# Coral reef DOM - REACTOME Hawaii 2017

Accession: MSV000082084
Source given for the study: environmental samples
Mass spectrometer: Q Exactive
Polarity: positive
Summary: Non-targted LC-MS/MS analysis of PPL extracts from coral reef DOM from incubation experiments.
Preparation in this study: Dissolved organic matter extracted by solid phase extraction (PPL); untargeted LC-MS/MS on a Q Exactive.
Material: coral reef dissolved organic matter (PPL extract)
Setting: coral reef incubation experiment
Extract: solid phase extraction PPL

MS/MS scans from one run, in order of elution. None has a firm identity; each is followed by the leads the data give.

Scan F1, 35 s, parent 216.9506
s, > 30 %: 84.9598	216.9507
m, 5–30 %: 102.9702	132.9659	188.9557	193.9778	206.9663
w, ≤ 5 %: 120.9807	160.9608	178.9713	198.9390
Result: Reads as inorganic or metal-containing ion. (p = 0.80)

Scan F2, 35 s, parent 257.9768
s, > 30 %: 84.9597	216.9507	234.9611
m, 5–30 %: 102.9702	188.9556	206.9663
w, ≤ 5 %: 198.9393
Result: Reads as inorganic or metal-containing ion. (p = 0.80)

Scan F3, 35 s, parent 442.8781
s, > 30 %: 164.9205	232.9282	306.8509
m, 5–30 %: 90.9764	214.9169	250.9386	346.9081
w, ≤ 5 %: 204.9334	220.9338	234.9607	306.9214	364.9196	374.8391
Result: Reads as inorganic or metal-containing ion. (p = 0.80)

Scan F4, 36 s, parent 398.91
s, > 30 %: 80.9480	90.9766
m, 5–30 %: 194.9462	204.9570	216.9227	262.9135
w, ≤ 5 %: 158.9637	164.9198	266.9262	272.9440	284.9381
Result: Reads as inorganic or metal-containing ion. (p = 0.65)

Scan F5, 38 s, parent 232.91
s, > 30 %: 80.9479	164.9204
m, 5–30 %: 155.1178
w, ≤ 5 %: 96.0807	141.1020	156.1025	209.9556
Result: Reads as inorganic or metal-containing ion. (p = 0.65)

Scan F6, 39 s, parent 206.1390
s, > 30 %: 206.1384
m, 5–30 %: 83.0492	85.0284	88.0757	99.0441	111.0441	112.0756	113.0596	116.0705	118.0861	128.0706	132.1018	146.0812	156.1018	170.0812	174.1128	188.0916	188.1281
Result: Low-mass fragments fit 174.1128 C8H16NO3+, 146.0812 C6H12NO3+, 132.1018 C6H14NO2+, 118.0861 C5H12NO2+, 116.0705 C5H10NO2+, 88.0757 C4H10NO+. No confident formula. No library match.

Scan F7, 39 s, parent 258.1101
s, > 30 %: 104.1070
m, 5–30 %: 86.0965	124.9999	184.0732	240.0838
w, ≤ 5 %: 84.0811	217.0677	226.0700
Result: Low-mass fragments fit 104.1070 C5H14NO+, 86.0965 C5H12N+. No confident formula. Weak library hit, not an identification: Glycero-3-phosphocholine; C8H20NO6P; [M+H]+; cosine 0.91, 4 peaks.

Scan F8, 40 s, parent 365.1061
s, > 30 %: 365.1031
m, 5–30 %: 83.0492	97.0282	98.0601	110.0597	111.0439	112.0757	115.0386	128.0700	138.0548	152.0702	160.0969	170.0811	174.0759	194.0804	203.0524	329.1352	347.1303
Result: Low-mass fragments fit 170.0811 C8H12NO3+, 160.0969 C7H14NO3+, 152.0702 C8H10NO2+, 138.0548 C7H8NO2+, 115.0386 C5H7O3+, 112.0757 C6H10NO+, 111.0439 C6H7O2+, 110.0597 C6H8NO+, 98.0601 C5H8NO+, 97.0282 C5H5O2+, 83.0492 C5H7O+. No confident formula. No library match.

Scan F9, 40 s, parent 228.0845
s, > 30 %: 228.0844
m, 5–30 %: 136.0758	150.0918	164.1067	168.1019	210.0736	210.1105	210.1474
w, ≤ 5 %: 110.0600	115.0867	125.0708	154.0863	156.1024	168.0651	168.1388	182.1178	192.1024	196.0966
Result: Low-mass fragments fit 168.0651 C8H10NO3+, 156.1024 C8H14NO2+, 125.0708 C6H9N2O+. No confident formula. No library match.

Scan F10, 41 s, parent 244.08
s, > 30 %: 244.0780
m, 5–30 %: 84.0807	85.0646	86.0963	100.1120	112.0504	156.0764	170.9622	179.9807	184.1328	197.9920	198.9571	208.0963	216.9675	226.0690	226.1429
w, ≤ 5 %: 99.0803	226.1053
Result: Low-mass fragments fit 112.0504 C4H6N3O+, 99.0803 C6H11O+, 86.0963 C5H12N+, 85.0646 C5H9O+, 84.0807 C5H10N+. No confident formula. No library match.

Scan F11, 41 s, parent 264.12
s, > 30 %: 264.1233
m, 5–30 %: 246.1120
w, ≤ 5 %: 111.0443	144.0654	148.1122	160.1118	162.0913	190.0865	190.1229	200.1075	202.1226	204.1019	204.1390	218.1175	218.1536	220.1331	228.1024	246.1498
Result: Low-mass fragments fit 148.1122 C10H14N+, 144.0654 C6H10NO3+, 111.0443 C6H7O2+. No confident formula. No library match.

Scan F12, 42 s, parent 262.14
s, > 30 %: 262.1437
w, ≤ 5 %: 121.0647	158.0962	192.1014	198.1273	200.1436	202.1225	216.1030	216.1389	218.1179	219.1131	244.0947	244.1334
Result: Low-mass fragments fit 121.0647 C8H9O+. No confident formula. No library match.

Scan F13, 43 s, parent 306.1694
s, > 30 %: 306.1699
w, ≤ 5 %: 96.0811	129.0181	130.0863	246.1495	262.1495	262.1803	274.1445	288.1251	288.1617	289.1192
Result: Low-mass fragments fit 130.0863 C6H12NO2+, 129.0181 C5H5O4+, 96.0811 C6H10N+. No confident formula. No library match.

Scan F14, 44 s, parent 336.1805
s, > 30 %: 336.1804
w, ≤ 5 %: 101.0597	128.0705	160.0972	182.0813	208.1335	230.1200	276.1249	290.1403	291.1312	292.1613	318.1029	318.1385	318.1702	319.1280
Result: Low-mass fragments fit 160.0972 C7H14NO3+, 128.0705 C6H10NO2+, 101.0597 C5H9O2+. No confident formula. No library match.

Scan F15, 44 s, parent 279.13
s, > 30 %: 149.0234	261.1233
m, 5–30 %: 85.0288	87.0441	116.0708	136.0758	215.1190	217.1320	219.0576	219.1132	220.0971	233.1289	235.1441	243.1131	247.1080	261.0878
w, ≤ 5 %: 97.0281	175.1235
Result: Low-mass fragments fit 136.0758 C8H10NO+, 116.0708 C5H10NO2+, 87.0441 C4H7O2+, 85.0288 C4H5O2+. No confident formula. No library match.

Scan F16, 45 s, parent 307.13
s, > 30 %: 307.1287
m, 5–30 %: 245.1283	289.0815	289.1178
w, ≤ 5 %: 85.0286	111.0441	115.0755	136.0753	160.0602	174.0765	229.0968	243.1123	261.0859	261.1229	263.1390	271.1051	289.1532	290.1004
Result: Low-mass fragments fit 115.0755 C6H11O2+, 85.0286 C4H5O2+. No confident formula. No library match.

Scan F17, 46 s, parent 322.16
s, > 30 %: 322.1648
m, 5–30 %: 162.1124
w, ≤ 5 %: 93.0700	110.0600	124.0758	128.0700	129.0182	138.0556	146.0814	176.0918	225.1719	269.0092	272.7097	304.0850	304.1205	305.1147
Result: Low-mass fragments fit 162.1124 C7H16NO3+, 146.0814 C6H12NO3+, 129.0182 C5H5O4+, 124.0758 C7H10NO+, 110.0600 C6H8NO+, 93.0700 C7H9+. No confident formula. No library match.

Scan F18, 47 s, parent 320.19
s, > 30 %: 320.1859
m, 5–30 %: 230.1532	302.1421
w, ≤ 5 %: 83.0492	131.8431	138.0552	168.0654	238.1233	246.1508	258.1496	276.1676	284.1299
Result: Low-mass fragments fit 83.0492 C5H7O+. No confident formula. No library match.

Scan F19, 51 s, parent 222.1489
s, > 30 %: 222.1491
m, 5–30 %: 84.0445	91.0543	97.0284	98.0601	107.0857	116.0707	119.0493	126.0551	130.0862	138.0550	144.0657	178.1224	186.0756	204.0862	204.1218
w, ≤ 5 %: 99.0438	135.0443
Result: Low-mass fragments fit 138.0550 C7H8NO2+, 130.0862 C6H12NO2+, 126.0551 C6H8NO2+, 116.0707 C5H10NO2+, 107.0857 C8H11+, 99.0438 C5H7O2+, 98.0601 C5H8NO+, 97.0284 C5H5O2+, 91.0543 C7H7+, 84.0445 C4H6NO+. No confident formula. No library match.

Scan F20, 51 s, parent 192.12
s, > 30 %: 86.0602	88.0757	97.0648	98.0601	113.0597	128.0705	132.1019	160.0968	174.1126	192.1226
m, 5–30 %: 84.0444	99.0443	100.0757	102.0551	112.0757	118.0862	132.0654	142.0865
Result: Low-mass fragments fit 132.0654 C5H10NO3+, 118.0862 C5H12NO2+. No confident formula. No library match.

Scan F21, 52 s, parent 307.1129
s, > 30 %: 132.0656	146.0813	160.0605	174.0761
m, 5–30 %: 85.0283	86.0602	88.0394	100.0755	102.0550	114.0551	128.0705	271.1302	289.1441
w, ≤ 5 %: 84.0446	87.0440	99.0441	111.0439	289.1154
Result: Low-mass fragments fit 174.0761 C7H12NO4+, 160.0605 C6H10NO4+, 146.0813 C6H12NO3+, 132.0656 C5H10NO3+, 128.0705 C6H10NO2+, 114.0551 C5H8NO2+, 102.0550 C4H8NO2+, 100.0755 C5H10NO+, 88.0394 C3H6NO2+, 86.0602 C4H8NO+, 85.0283 C4H5O2+. No confident formula. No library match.

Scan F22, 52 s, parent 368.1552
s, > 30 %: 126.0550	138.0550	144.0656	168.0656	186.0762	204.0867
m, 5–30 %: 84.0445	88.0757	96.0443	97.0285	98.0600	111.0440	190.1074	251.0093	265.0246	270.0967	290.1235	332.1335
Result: Low-mass fragments fit 168.0656 C8H10NO3+, 144.0656 C6H10NO3+, 138.0550 C7H8NO2+, 126.0550 C6H8NO2+, 111.0440 C6H7O2+, 98.0600 C5H8NO+, 97.0285 C5H5O2+, 96.0443 C5H6NO+, 88.0757 C4H10NO+, 84.0445 C4H6NO+. No confident formula. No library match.

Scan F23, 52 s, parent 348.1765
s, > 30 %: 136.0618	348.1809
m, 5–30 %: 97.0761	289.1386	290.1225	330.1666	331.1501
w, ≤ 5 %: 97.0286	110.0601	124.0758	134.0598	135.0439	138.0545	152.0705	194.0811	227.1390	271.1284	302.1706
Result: Low-mass fragments fit 152.0705 C8H10NO2+, 136.0618 C5H6N5+, 97.0761 C5H9N2+. No confident formula. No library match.

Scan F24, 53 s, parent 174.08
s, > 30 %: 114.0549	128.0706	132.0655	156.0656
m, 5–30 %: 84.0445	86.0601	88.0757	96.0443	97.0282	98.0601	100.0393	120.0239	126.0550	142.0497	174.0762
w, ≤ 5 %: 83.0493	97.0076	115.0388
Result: No confident formula. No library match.

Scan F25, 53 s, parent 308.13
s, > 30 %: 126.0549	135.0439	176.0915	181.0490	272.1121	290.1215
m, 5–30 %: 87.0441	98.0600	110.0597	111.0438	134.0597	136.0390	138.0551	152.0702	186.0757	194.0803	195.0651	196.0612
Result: Low-mass fragments fit 152.0702 C8H10NO2+, 138.0551 C7H8NO2+, 126.0549 C6H8NO2+, 111.0438 C6H7O2+, 110.0597 C6H8NO+, 98.0600 C5H8NO+, 87.0441 C4H7O2+. No confident formula. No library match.
